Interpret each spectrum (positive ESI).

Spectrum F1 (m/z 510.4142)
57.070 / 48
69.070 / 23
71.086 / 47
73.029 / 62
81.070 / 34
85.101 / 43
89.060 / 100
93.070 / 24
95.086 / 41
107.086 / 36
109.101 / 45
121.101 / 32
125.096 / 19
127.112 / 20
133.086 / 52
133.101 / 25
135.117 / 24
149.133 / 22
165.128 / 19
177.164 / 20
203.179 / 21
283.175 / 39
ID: Ion C30H56NO5+, likely [M+NH4]+ of C30H52O5; structure open. (p = 0.86). Eluted at 5.7 min.
Peak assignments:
  57.070 C4H9+
  69.070 C5H9+
  71.086 C5H11+
  73.029 C3H5O2+
  81.070 C6H9+
  85.101 C6H13+
  93.070 C7H9+
  95.086 C7H11+
  107.086 C8H11+
  109.101 C8H13+
  127.112 C8H15O+
  135.117 C10H15+
  149.133 C11H17+
  165.128 C11H17O+
  177.164 C13H21+
  203.179 C15H23+

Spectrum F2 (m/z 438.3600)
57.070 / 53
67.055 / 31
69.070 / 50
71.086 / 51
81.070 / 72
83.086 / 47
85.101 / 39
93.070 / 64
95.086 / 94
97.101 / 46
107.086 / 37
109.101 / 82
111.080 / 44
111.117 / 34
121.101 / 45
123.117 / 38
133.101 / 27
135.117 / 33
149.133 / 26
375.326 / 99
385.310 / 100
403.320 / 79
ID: Ion C26H48NO4+, likely [M+NH4]+ of C26H44O4; structure open. This scan alone may not settle the call. (p = 0.89). Eluted at 5.8 min.
Peak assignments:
  57.070 C4H9+
  67.055 C5H7+
  69.070 C5H9+
  71.086 C5H11+
  81.070 C6H9+
  83.086 C6H11+
  85.101 C6H13+
  93.070 C7H9+
  95.086 C7H11+
  97.101 C7H13+
  107.086 C8H11+
  109.101 C8H13+
  111.080 C7H11O+
  111.117 C8H15+
  123.117 C9H15+
  135.117 C10H15+
  149.133 C11H17+
  375.326 C25H43O2+ loss of CH5NO2
  385.310 C26H41O2+ loss of 2 H2O + NH3
  403.320 C26H43O3+ loss of H2O + NH3

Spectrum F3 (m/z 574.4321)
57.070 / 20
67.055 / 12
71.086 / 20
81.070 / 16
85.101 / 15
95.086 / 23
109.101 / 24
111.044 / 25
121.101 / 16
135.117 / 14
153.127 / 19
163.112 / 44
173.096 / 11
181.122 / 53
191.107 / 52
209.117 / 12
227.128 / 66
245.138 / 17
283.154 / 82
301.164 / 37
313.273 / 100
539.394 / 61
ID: Ion formula probably C31H60NO8+. Eluted at 5.8 min.
Peak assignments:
  57.070 C4H9+
  67.055 C5H7+
  71.086 C5H11+
  81.070 C6H9+
  85.101 C6H13+
  95.086 C7H11+
  109.101 C8H13+
  111.044 C6H7O2+
  135.117 C10H15+
  153.127 C10H17O+
  163.112 C11H15O+
  173.096 C12H13O+
  181.122 C11H17O2+
  191.107 C12H15O2+
  209.117 C12H17O3+
  227.128 C12H19O4+
  245.138 C12H21O5+
  283.154 C15H23O5+
  301.164 C15H25O6+
  313.273 C19H37O3+
  539.394 C31H55O7+ loss of H2O + NH3

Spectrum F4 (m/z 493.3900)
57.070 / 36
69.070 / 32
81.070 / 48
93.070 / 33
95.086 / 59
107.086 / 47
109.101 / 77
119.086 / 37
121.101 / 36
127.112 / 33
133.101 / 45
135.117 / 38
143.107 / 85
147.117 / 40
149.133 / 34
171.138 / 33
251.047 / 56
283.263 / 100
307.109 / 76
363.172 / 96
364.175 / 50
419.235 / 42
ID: Ion C30H53O5+, likely [M+H]+ of C30H52O5; structure open. Class: Prenol lipids. This scan alone may not settle the call. (p = 0.80). Eluted at 5.8 min.
Peak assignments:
  57.070 C4H9+
  69.070 C5H9+
  81.070 C6H9+
  93.070 C7H9+
  95.086 C7H11+
  107.086 C8H11+
  109.101 C8H13+
  119.086 C9H11+
  127.112 C8H15O+
  135.117 C10H15+
  143.107 C8H15O2+
  147.117 C11H15+
  149.133 C11H17+
  171.138 C10H19O2+
  283.263 C18H35O2+

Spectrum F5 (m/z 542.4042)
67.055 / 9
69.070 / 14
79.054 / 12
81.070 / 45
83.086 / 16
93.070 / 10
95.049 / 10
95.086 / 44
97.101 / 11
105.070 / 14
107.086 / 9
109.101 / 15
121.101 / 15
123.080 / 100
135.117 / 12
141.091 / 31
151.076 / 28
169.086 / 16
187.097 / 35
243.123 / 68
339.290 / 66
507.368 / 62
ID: Ion formula probably C30H56NO7+. Eluted at 5.8 min.
Peak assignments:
  67.055 C5H7+
  69.070 C5H9+
  79.054 C6H7+
  81.070 C6H9+
  83.086 C6H11+
  93.070 C7H9+
  95.049 C6H7O+
  95.086 C7H11+
  97.101 C7H13+
  105.070 C8H9+
  107.086 C8H11+
  109.101 C8H13+
  135.117 C10H15+
  141.091 C8H13O2+
  151.076 C9H11O2+
  169.086 C9H13O3+
  187.097 C9H15O4+
  243.123 C12H19O5+
  339.290 C21H39O3+
  507.368 C30H51O6+ loss of H2O + NH3

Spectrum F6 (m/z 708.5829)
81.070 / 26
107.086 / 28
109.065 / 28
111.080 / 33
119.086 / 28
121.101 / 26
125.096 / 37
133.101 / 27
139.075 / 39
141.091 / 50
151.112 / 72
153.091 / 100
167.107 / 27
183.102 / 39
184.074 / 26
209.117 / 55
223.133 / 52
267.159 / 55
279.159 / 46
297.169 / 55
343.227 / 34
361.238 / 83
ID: Fragments with one fitting formula: 119.086 C9H11+, 107.086 C8H11+, 81.070 C6H9+. Eluted at 5.8 min.

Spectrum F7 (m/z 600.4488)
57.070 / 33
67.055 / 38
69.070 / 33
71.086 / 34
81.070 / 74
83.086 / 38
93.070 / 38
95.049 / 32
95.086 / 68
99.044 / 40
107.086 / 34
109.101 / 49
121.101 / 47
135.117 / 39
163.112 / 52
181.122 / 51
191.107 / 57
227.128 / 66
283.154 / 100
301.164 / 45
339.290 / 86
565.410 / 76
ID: Ion formula probably C33H62NO8+. Eluted at 5.8 min.
Peak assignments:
  57.070 C4H9+
  67.055 C5H7+
  69.070 C5H9+
  71.086 C5H11+
  81.070 C6H9+
  83.086 C6H11+
  93.070 C7H9+
  95.049 C6H7O+
  95.086 C7H11+
  99.044 C5H7O2+
  107.086 C8H11+
  109.101 C8H13+
  135.117 C10H15+
  163.112 C11H15O+
  181.122 C11H17O2+
  191.107 C12H15O2+
  227.128 C12H19O4+
  283.154 C15H23O5+
  301.164 C15H25O6+
  339.290 C21H39O3+
  565.410 C33H57O7+ loss of H2O + NH3

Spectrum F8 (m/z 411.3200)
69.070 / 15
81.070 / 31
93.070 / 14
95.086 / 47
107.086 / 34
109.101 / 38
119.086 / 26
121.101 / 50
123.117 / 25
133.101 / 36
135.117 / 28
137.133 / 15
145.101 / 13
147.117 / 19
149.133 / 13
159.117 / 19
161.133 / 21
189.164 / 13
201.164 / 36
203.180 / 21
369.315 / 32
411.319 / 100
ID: Fragments with one fitting formula: 161.133 C12H17+, 159.117 C12H15+, 149.133 C11H17+, 147.117 C11H15+, 145.101 C11H13+, 137.133 C10H17+, 135.117 C10H15+, 123.117 C9H15+, 119.086 C9H11+, 109.101 C8H13+, 107.086 C8H11+, 95.086 C7H11+, 93.070 C7H9+, 81.070 C6H9+, 69.070 C5H9+. Eluted at 5.8 min.

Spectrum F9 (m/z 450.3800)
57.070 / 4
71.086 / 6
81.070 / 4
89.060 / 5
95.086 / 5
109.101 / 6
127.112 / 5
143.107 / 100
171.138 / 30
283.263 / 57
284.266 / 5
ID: Ion formula probably C24H52NO6+. (p = 0.59). Eluted at 5.8 min.
Peak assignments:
  57.070 C4H9+
  71.086 C5H11+
  81.070 C6H9+
  95.086 C7H11+
  109.101 C8H13+
  127.112 C8H15O+
  143.107 C8H15O2+
  171.138 C10H19O2+
Structure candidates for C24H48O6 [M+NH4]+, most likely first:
  0.38 2-[2-[2-(2-decoxyethoxy)ethoxy]ethoxy]ethyl hexanoate, CCCCCCCCCCOCCOCCOCCOCCOC(=O)CCCCC
  0.62 something else

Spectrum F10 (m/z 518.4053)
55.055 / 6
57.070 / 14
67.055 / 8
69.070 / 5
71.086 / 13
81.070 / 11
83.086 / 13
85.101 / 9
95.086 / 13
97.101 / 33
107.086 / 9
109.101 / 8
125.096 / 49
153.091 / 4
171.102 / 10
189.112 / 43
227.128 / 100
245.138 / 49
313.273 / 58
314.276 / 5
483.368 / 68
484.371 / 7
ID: Ion formula probably C28H56NO7+. Eluted at 5.8 min.
Peak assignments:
  55.055 C4H7+
  57.070 C4H9+
  67.055 C5H7+
  69.070 C5H9+
  71.086 C5H11+
  81.070 C6H9+
  83.086 C6H11+
  85.101 C6H13+
  95.086 C7H11+
  97.101 C7H13+
  107.086 C8H11+
  109.101 C8H13+
  153.091 C9H13O2+
  171.102 C9H15O3+
  189.112 C9H17O4+
  227.128 C12H19O4+
  245.138 C12H21O5+
  313.273 C19H37O3+
  483.368 C28H51O6+ loss of H2O + NH3

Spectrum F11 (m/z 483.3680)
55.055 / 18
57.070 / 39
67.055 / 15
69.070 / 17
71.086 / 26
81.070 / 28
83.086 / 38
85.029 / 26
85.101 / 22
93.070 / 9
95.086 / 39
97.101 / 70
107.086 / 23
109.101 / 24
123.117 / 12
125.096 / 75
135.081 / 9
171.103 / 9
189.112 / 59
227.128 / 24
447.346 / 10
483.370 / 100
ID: Ion formula probably C28H51O6+. Possibly formed in the source. (p = 0.88). Eluted at 5.8 min.
Peak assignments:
  55.055 C4H7+
  57.070 C4H9+
  67.055 C5H7+
  69.070 C5H9+
  71.086 C5H11+
  81.070 C6H9+
  83.086 C6H11+
  85.029 C4H5O2+
  85.101 C6H13+
  93.070 C7H9+
  95.086 C7H11+
  97.101 C7H13+
  107.086 C8H11+
  109.101 C8H13+
  123.117 C9H15+
  135.081 C9H11O+
  171.103 C9H15O3+
  189.112 C9H17O4+
  227.128 C12H19O4+
  447.346 C28H47O4+ loss of 2 H2O
  483.370 C28H51O6+ (precursor)

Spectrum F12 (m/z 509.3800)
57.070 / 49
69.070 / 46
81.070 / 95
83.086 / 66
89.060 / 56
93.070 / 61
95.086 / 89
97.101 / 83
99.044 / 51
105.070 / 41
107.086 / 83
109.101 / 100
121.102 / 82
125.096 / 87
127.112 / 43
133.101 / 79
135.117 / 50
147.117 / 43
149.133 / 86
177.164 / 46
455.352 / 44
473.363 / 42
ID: Fragments with one fitting formula: 149.133 C11H17+, 147.117 C11H15+, 135.117 C10H15+, 109.101 C8H13+, 107.086 C8H11+, 105.070 C8H9+, 97.101 C7H13+, 95.086 C7H11+, 93.070 C7H9+, 89.060 C4H9O2+, 83.086 C6H11+, 81.070 C6H9+, 69.070 C5H9+, 57.070 C4H9+. Commonly read as 89.060 (polyethylene glycol unit), though other structures fit. Ranked ion formulas (unconfirmed): C28H54NaO6+ 0.10. Eluted at 5.8 min.

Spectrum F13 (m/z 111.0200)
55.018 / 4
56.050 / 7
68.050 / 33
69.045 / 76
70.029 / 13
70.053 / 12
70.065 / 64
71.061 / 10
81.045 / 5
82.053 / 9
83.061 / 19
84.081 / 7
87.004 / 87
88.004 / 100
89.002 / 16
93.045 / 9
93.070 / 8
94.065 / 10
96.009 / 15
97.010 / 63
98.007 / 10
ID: Not annotated. Eluted at 5.8 min.

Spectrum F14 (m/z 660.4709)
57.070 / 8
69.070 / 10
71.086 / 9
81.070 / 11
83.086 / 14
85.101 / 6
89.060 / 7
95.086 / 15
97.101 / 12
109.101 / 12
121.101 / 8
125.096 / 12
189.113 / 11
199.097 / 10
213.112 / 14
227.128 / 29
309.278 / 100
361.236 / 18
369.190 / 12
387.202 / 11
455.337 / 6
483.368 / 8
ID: Ion formula probably C35H66NO10+. Eluted at 5.8 min.
Peak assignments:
  57.070 C4H9+
  69.070 C5H9+
  71.086 C5H11+
  81.070 C6H9+
  83.086 C6H11+
  85.101 C6H13+
  95.086 C7H11+
  97.101 C7H13+
  109.101 C8H13+
  189.113 C9H17O4+
  199.097 C10H15O4+
  213.112 C11H17O4+
  227.128 C12H19O4+
  309.278 C20H37O2+
  387.202 C19H31O8+
  455.337 C26H47O6+
  483.368 C28H51O6+ loss of C7H15NO4

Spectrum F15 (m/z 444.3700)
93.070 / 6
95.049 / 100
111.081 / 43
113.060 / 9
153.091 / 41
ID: Ion formula probably C25H50NO5+. (p = 0.69). Eluted at 5.8 min.
Peak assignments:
  93.070 C7H9+
  95.049 C6H7O+
  111.081 C7H11O+
  113.060 C6H9O2+
  153.091 C9H13O2+

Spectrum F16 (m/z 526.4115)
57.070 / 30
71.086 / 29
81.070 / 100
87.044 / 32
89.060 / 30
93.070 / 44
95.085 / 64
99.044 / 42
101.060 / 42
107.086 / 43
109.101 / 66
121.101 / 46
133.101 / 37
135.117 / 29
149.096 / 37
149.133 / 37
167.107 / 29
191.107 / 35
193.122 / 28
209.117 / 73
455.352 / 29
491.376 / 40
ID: Ion C30H56NO6+, likely [M+NH4]+ of C30H52O6; structure open. (p = 0.88). Eluted at 5.8 min.
Peak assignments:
  57.070 C4H9+
  71.086 C5H11+
  81.070 C6H9+
  87.044 C4H7O2+
  93.070 C7H9+
  95.085 C7H11+
  99.044 C5H7O2+
  101.060 C5H9O2+
  107.086 C8H11+
  109.101 C8H13+
  135.117 C10H15+
  149.096 C10H13O+
  149.133 C11H17+
  167.107 C10H15O2+
  191.107 C12H15O2+
  193.122 C12H17O2+
  209.117 C12H17O3+
  455.352 C30H47O3+ loss of H9NO3
  491.376 C30H51O5+ loss of H2O + NH3

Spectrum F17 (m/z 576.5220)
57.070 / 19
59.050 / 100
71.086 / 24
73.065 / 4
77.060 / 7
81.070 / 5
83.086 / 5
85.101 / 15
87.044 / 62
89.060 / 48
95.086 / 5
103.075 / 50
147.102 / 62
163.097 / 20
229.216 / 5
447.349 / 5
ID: Ranked ion formulas (unconfirmed): C33H70NO6+ 0.50. The first would be C33H66O6 as [M+NH4]+. Under C33H70NO6+: assigned ions: 229.216 C14H29O2+, 163.097 C7H15O4+, 147.102 C7H15O3+, 103.075 C5H11O2+, 95.086 C7H11+, 87.044 C4H7O2+, 85.101 C6H13+, 83.086 C6H11+, 81.070 C6H9+, 77.060 C3H9O2+, 73.065 C4H9O+, 71.086 C5H11+, 59.050 C3H7O+, 57.070 C4H9+. Eluted at 5.8 min.

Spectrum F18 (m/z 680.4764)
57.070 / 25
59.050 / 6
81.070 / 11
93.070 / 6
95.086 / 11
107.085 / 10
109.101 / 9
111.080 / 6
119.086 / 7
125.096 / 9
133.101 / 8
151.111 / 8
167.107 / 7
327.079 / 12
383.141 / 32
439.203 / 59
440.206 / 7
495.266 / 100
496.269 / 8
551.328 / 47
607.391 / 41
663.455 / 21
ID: Likely Tris(2,4-di-tert-butylphenyl)phosphate, CC(C)(C)c1ccc(OP(=O)(Oc2ccc(C(C)(C)C)cc2C(C)(C)C)Oc2ccc(C(C)(C)C)cc2C(C)(C)C)c(C(C)(C)C)c1 (C42H63O4P, [M+NH4]+). (p = 0.81). Eluted at 5.8 min.
Peak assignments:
  57.070 C4H9+ (piece *C(C)(C)C)
  59.050 C3H7O+
  81.070 C6H9+
  93.070 C7H9+
  95.086 C7H11+
  107.085 C8H11+
  109.101 C8H13+
  111.080 C7H11O+
  119.086 C9H11+
  151.111 C10H15O+
  383.141 C22H24O4P+
  439.203 C26H32O4P+
  495.266 C30H40O4P+ loss of C12H27N
  551.328 C34H48O4P+ loss of C8H19N
  607.391 C38H56O4P+ loss of C4H11N
  663.455 C42H64O4P+ loss of NH3
Structure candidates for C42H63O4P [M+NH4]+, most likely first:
  0.81 Tris(2,4-di-tert-butylphenyl)phosphate, CC(C)(C)c1ccc(OP(=O)(Oc2ccc(C(C)(C)C)cc2C(C)(C)C)Oc2ccc(C(C)(C)C)cc2C(C)(C)C)c(C(C)(C)C)c1
  0.19 something else

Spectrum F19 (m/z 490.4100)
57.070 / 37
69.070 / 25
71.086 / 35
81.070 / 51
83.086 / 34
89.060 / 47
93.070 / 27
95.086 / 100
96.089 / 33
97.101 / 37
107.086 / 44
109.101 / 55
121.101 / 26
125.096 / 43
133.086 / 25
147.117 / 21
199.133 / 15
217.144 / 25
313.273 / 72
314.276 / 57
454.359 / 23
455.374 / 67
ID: Ion formula probably C27H56NO6+. Eluted at 5.9 min.
Peak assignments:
  57.070 C4H9+
  69.070 C5H9+
  71.086 C5H11+
  81.070 C6H9+
  83.086 C6H11+
  93.070 C7H9+
  95.086 C7H11+
  97.101 C7H13+
  107.086 C8H11+
  109.101 C8H13+
  147.117 C11H15+
  199.133 C11H19O3+
  217.144 C11H21O4+
  313.273 C19H37O3+ loss of C8H19NO3
  455.374 C27H51O5+ loss of H2O + NH3

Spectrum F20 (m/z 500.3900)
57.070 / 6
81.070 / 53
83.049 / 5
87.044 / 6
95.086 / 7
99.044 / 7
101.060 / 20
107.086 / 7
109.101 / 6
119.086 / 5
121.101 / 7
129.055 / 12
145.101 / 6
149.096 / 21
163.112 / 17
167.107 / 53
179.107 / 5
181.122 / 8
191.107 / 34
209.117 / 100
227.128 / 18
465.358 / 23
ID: Fragments with one fitting formula: 163.112 C11H15O+, 149.096 C10H13O+, 145.101 C11H13+, 109.101 C8H13+, 107.086 C8H11+, 95.086 C7H11+, 87.044 C4H7O2+, 83.049 C5H7O+, 81.070 C6H9+, 57.070 C4H9+. Eluted at 5.9 min.

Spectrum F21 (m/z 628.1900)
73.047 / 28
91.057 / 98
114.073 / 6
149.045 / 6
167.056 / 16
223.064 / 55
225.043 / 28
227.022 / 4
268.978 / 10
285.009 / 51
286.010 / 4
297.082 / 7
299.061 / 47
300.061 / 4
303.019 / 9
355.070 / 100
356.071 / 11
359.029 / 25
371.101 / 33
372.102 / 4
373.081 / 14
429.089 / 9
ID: Likely siloxane background ion. (p = 0.95). Eluted at 5.9 min.

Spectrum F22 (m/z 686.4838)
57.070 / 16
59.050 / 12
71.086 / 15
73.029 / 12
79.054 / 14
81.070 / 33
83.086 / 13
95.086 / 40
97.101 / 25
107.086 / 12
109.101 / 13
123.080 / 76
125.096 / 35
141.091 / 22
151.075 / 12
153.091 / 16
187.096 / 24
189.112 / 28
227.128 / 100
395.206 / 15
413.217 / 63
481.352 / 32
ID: Ion formula probably C37H68NO10+. Eluted at 5.9 min.
Peak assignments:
  57.070 C4H9+
  59.050 C3H7O+
  71.086 C5H11+
  73.029 C3H5O2+
  79.054 C6H7+
  81.070 C6H9+
  83.086 C6H11+
  95.086 C7H11+
  97.101 C7H13+
  107.086 C8H11+
  109.101 C8H13+
  141.091 C8H13O2+
  151.075 C9H11O2+
  153.091 C9H13O2+
  187.096 C9H15O4+
  189.112 C9H17O4+
  227.128 C12H19O4+
  413.217 C21H33O8+
  481.352 C28H49O6+

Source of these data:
Organism or sample type: Homo sapiens
MS platform: Q Exactive
Extract: ethanol-water (9:1)
Method: C18 positive ESI, Q Exactive
Material: arm skin
Clinical group: healthy
Data set: Amerindians UrbanizationGradient
Tags: feces, urine, skin, urban
